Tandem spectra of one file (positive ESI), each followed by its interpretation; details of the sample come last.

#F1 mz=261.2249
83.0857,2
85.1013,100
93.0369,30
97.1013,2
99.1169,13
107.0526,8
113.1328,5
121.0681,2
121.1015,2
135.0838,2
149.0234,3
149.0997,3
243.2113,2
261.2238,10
C15H33OS+; most likely C15H32OS as [M+H]+. No structure assigned. Estimated probability 0.78. Elutes at 636 s.
Peak formulas, by exact mass: 261.2238: C15H33OS+ (precursor); 113.1328: C8H17+; 107.0526: C4H11OS+; 99.1169: C7H15+; 93.0369: C3H9OS+; 85.1013: C6H13+

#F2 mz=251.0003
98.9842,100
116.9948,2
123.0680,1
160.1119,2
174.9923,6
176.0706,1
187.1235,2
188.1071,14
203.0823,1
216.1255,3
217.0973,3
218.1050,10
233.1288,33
C6H14Cl2O4P+; most likely C6H13Cl2O4P as [M+H]+. No structure assigned. A better scan would help confirm this. Estimated probability 0.84. Elutes at 560 s.
Candidates for C6H13Cl2O4P [M+H]+, with the chance of each: 0.28 Bis-(1-chloro-2-propyl) phosphate, CC(CCl)OP(=O)(O)OC(C)CCl; 0.72 not listed

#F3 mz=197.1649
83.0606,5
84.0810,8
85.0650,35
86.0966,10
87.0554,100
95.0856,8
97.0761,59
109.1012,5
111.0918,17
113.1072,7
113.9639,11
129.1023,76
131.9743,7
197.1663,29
Best ion formula, uncertain: C11H21N2O+. Estimated probability 0.69. Elutes at 590 s.
Peak formulas, by exact mass: 197.1663: C11H21N2O+ (precursor); 129.1023: C6H13N2O+ (loss of C5H8); 113.1072: C6H13N2+ (loss of C5H8O); 111.0918: C6H11N2+ (loss of C5H10O); 109.1012: C8H13+ (loss of C3H8N2O); 97.0761: C5H9N2+; 95.0856: C7H11+; 87.0554: C3H7N2O+; 86.0966: C5H12N+; 85.0650: C5H9O+; 84.0810: C5H10N+; 83.0606: C4H7N2+

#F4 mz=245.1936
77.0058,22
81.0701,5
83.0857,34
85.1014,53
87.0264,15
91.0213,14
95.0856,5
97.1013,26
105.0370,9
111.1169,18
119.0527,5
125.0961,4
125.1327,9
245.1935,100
C14H29OS+; most likely C14H28OS as [M+H]+. No structure assigned. Estimated probability 0.86. Elutes at 608 s.
Peak formulas, by exact mass: 245.1935: C14H29OS+ (precursor); 125.1327: C9H17+; 125.0961: C8H13O+; 119.0527: C5H11OS+; 111.1169: C8H15+; 105.0370: C4H9OS+; 97.1013: C7H13+; 95.0856: C7H11+; 91.0213: C3H7OS+; 87.0264: C4H7S+; 85.1014: C6H13+; 83.0857: C6H11+; 81.0701: C6H9+; 77.0058: C2H5OS+

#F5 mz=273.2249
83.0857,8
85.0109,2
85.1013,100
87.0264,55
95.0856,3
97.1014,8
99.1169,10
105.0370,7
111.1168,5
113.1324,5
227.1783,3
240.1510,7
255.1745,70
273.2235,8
By mass alone: 99.1169 C7H15+, 97.1014 C7H13+, 85.1013 C6H13+, 83.0857 C6H11+. Elutes at 634 s.

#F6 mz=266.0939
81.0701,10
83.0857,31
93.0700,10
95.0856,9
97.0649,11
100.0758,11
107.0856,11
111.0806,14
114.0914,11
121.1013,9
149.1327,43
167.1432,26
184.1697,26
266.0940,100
By mass alone: 149.1327 C11H17+, 121.1013 C9H13+, 114.0914 C6H12NO+, 111.0806 C7H11O+, 107.0856 C8H11+, 100.0758 C5H10NO+, 97.0649 C6H9O+, 95.0856 C7H11+, 93.0700 C7H9+, 83.0857 C6H11+, 81.0701 C6H9+. Elutes at 575 s.

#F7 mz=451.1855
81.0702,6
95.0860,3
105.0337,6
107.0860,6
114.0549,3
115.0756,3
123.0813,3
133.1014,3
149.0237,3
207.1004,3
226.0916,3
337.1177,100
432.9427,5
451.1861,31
By mass alone: 107.0860 C8H11+, 81.0702 C6H9+. Elutes at 611 s.

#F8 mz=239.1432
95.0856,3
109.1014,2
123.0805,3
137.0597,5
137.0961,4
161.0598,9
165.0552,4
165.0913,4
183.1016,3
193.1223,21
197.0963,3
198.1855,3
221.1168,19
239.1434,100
Best ion formula, uncertain: C17H19O+. Possibly formed in the source. Elutes at 594 s.

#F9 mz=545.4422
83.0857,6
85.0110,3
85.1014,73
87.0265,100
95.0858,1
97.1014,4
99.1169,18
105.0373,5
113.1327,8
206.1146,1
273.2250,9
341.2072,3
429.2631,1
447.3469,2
Tentative formulas, best first: C32H65O2S2+ (score 0.46, explains 85%). By mass alone: 113.1327 C8H17+, 99.1169 C7H15+, 85.1014 C6H13+, 83.0857 C6H11+. Elutes at 638 s.

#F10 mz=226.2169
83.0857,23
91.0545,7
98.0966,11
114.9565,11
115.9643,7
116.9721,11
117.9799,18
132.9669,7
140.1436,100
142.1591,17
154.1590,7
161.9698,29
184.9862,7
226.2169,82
C14H28NO+; most likely C14H27NO as [M+H]+. No structure assigned. Estimated probability 0.78. Elutes at 668 s.
Peak formulas, by exact mass: 226.2169: C14H28NO+ (precursor); 154.1590: C10H20N+ (loss of C4H8O); 142.1591: C9H20N+ (loss of C5H8O); 140.1436: C9H18N+ (loss of C5H10O); 98.0966: C6H12N+; 91.0545: C7H7+; 83.0857: C6H11+

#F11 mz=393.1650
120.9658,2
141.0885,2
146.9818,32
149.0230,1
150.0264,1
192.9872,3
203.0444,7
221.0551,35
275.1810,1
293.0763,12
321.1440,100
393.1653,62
C15H31NaO8P+; most likely C15H31O8P as [M+Na]+. No structure assigned. Class: Organic phosphoric acids and derivatives. Estimated probability 0.89. Elutes at 566 s.
Peak formulas, by exact mass: 393.1653: C15H31NaO8P+ (precursor); 321.1440: C12H27NaO6P+ (loss of C3H4O2); 293.0763: C9H19NaO7P+; 221.0551: C6H15NaO5P+; 203.0444: C6H13NaO4P+; 146.9818: C2H5NaO4P+
Candidates for C15H31O8P [M+Na]+, with the chance of each: 0.28 2-[bis(2-butoxyethoxy)phosphoryloxy]ethyl formate, CCCCOCCOP(=O)(OCCOC=O)OCCOCCCC; 0.13 CCCCOCCOP(=O)(OCCOCCCC)OCCC(=O)O (in silico); 0.59 not listed

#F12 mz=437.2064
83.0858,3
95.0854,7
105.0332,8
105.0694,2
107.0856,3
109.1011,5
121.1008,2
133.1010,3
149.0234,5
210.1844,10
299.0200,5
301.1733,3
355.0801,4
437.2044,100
By mass alone: 133.1010 C10H13+, 109.1011 C8H13+, 107.0856 C8H11+, 105.0332 C7H5O+, 95.0854 C7H11+, 83.0858 C6H11+. Elutes at 628 s.

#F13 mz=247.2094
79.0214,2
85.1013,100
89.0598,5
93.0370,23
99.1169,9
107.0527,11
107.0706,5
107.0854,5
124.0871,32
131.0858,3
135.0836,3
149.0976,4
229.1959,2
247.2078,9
By mass alone: 99.1169 C7H15+, 85.1013 C6H13+. Elutes at 616 s.

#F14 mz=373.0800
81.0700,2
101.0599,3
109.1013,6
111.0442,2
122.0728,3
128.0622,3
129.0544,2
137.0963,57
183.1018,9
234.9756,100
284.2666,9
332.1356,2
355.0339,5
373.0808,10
Tentative formulas, best first: C15H18ClN2O7+ (score 0.31, explains 83%). By mass alone: 137.0963 C9H13O+, 109.1013 C8H13+. Elutes at 609 s.

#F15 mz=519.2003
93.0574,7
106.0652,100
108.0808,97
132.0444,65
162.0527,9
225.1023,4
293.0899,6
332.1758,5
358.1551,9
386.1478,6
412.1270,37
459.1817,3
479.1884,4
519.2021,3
C29H26F3N4O2+; most likely C29H25F3N4O2 as [M+H]+. No structure assigned. Class: Benzene and substituted derivatives. Estimated probability 0.86. Elutes at 623 s.
Peak formulas, by exact mass: 519.2021: C29H26F3N4O2+ (precursor); 386.1478: C21H19F3N3O+; 358.1551: C22H20N3O2+; 332.1758: C21H22N3O+; 293.0899: C15H12F3N2O+; 162.0527: C7H7F3N+; 132.0444: C8H6NO+; 108.0808: C7H10N+; 106.0652: C7H8N+

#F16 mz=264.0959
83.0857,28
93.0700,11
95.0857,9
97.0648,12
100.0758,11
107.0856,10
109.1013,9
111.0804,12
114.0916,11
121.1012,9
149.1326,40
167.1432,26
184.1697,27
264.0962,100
By mass alone: 114.0916 C6H12NO+, 111.0804 C7H11O+, 100.0758 C5H10NO+, 97.0648 C6H9O+, 83.0857 C6H11+. Elutes at 576 s.

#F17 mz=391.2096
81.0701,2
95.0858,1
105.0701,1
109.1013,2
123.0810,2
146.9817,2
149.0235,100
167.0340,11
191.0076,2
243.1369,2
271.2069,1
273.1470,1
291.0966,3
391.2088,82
Best ion formula, uncertain: C20H32NaO6+. Estimated probability 0.67. Elutes at 584 s.
Peak formulas, by exact mass: 391.2088: C20H32NaO6+ (precursor); 167.0340: C8H7O4+; 149.0235: C8H5O3+

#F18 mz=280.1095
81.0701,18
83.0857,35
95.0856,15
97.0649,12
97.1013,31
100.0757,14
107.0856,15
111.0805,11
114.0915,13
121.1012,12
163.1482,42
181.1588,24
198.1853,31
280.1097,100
By mass alone: 163.1482 C12H19+, 121.1012 C9H13+, 114.0915 C6H12NO+, 111.0805 C7H11O+, 107.0856 C8H11+, 100.0757 C5H10NO+, 97.1013 C7H13+, 97.0649 C6H9O+, 95.0856 C7H11+, 83.0857 C6H11+, 81.0701 C6H9+. Elutes at 598 s.

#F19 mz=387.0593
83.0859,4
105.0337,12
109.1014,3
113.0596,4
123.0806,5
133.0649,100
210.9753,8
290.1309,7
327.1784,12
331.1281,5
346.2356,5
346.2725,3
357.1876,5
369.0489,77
Best ion formula, uncertain: C20H20BrO3+. Estimated probability 0.51. Elutes at 638 s.
Peak formulas, by exact mass: 369.0489: C20H18BrO2+ (loss of H2O); 210.9753: C9H8BrO+; 133.0649: C9H9O+; 123.0806: C8H11O+; 105.0337: C7H5O+; 83.0859: C6H11+

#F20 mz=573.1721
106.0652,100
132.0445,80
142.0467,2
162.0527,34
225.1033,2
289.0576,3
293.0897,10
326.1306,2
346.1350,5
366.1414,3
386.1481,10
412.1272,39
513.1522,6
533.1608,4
Tentatively O=C(Nc1ccc(Cc2ccc(NC(=O)Nc3ccccc3C(F)(F)F)cc2)cc1)Nc1ccccc1C(F)(F)F (C29H22F6N4O2, [M+H]+). Class: Benzene and substituted derivatives. Estimated probability 0.56. Elutes at 632 s.
Peak formulas, by exact mass: 513.1522: C27H19F6N4+ (loss of C2H4O2); 412.1272: C22H17F3N3O2+; 162.0527: C7H7F3N+; 132.0445: C8H6NO+; 106.0652: C7H8N+
Candidates for C29H22F6N4O2 [M+H]+, with the chance of each: 0.56 O=C(Nc1ccc(Cc2ccc(NC(=O)Nc3ccccc3C(F)(F)F)cc2)cc1)Nc1ccccc1C(F)(F)F; 0.11 O=C(Nc1ccc(Cc2ccc(NC(=O)Nc3cccc(C(F)(F)F)c3)cc2)cc1)Nc1cccc(C(F)(F)F)c1; 0.33 not listed

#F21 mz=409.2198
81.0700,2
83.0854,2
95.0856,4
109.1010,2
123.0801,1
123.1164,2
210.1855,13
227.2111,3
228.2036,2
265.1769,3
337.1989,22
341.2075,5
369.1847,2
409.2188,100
C20H34NaO7+; most likely C20H34O7 as [M+Na]+. No structure assigned. Estimated probability 0.87. Elutes at 637 s.
Peak formulas, by exact mass: 409.2188: C20H34NaO7+ (precursor); 337.1989: C17H30NaO5+ (loss of C3H4O2); 265.1769: C14H26NaO3+; 123.1164: C9H15+; 123.0801: C8H11O+; 109.1010: C8H13+; 95.0856: C7H11+; 83.0854: C6H11+; 81.0700: C6H9+

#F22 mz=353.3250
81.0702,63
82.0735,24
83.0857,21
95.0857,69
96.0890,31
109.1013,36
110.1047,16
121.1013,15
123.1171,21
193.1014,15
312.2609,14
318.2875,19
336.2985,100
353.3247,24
Tentative formulas, best first: C18H42N4NaO+ (score 0.57, explains 77%). The first would be C18H42N4O as [M+Na]+. If C18H42N4NaO+: fragments: 336.2985 C18H39N3NaO+, 123.1171 C9H15+, 121.1013 C9H13+, 109.1013 C8H13+, 95.0857 C7H11+, 83.0857 C6H11+, 81.0702 C6H9+. Mass differences fit NH3 to 336.2985, H2O + NH3 to 318.2875. Elutes at 663 s.

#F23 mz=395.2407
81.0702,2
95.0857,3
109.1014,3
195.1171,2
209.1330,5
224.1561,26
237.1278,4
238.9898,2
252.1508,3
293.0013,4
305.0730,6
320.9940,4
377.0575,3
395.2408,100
Best ion formula, uncertain: C20H36NaO6+. This ion alone may not settle the call. Estimated probability 0.53. Elutes at 607 s.
Peak formulas, by exact mass: 395.2408: C20H36NaO6+ (precursor); 224.1561: C17H20+•; 209.1330: C16H17+; 195.1171: C15H15+; 109.1014: C8H13+; 95.0857: C7H11+; 81.0702: C6H9+

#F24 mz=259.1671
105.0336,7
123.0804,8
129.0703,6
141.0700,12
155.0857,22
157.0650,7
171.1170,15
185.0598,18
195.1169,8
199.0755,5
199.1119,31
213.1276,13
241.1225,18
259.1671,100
Ion formula C15H24NaO2+; adduct and structure open. This ion alone may not settle the call. Elutes at 578 s.

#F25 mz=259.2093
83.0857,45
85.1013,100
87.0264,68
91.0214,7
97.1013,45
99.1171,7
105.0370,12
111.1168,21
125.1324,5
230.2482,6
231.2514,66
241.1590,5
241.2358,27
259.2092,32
By mass alone: 125.1324 C9H17+, 111.1168 C8H15+, 99.1171 C7H15+, 97.1013 C7H13+, 85.1013 C6H13+, 83.0857 C6H11+. Elutes at 625 s.

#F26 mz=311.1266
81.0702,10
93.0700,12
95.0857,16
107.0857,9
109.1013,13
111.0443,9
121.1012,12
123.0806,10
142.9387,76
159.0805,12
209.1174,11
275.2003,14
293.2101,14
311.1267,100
By mass alone: 123.0806 C8H11O+, 121.1012 C9H13+, 111.0443 C6H7O2+, 109.1013 C8H13+, 107.0857 C8H11+, 95.0857 C7H11+, 93.0700 C7H9+, 81.0702 C6H9+. Elutes at 584 s.

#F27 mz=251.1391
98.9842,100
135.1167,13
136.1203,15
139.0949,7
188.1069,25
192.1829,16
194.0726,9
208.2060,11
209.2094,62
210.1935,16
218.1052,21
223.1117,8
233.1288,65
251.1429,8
Best ion formula, uncertain: C13H19N2O3+. Much of the strong signal is not assigned to this ion. Elutes at 563 s.

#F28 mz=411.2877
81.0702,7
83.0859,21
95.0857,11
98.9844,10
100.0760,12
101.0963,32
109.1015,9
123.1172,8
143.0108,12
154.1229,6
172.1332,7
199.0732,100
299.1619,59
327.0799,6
By mass alone: 172.1332 C9H18NO2+, 154.1229 C9H16NO+, 123.1172 C9H15+, 109.1015 C8H13+, 101.0963 C6H13O+, 100.0760 C5H10NO+, 95.0857 C7H11+, 83.0859 C6H11+, 81.0702 C6H9+. Elutes at 666 s.

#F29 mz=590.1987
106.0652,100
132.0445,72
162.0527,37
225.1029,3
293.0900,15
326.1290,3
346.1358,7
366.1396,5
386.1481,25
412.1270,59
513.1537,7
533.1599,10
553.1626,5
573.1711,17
[M+NH4]+ of C29H22F6N4O2; a weak lead is O=C(Nc1ccc(Cc2ccc(NC(=O)Nc3ccccc3C(F)(F)F)cc2)cc1)Nc1ccccc1C(F)(F)F or something close to it. Class: Benzene and substituted derivatives. Estimated probability 0.51. Elutes at 632 s.
Peak formulas, by exact mass: 573.1711: C29H23F6N4O2+ (loss of NH3); 412.1270: C22H17F3N3O2+; 366.1396: C16H18F6N3+; 346.1358: C13H18F6N3O+; 293.0900: C15H12F3N2O+; 162.0527: C7H7F3N+; 132.0445: C8H6NO+; 106.0652: C7H8N+
Candidates for C29H22F6N4O2 [M+NH4]+, with the chance of each: 0.34 O=C(Nc1ccc(Cc2ccc(NC(=O)Nc3ccccc3C(F)(F)F)cc2)cc1)Nc1ccccc1C(F)(F)F; 0.07 O=C(Nc1ccc(Cc2ccc(NC(=O)Nc3cccc(C(F)(F)F)c3)cc2)cc1)Nc1cccc(C(F)(F)F)c1; 0.59 not listed

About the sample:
Instrument: Q Exactive
Run type: blank
Title: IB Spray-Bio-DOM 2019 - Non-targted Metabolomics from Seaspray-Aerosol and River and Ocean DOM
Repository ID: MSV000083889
